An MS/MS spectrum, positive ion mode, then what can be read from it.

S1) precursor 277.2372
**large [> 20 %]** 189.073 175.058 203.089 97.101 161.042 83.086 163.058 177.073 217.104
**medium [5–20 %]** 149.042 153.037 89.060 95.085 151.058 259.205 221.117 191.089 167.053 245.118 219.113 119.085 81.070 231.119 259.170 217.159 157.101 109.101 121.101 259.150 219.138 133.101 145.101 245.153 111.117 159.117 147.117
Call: Likely formula C15H32O4 ([M+H]+, ion C15H33O4+). Retention 10.0 min.

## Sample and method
Source given for the study: environmental samples
MS platform: Q Exactive
Material: reef water dissolved organic matter
Setting: coral reef
Study: Moorea2021 Diel PearlJam Recharge
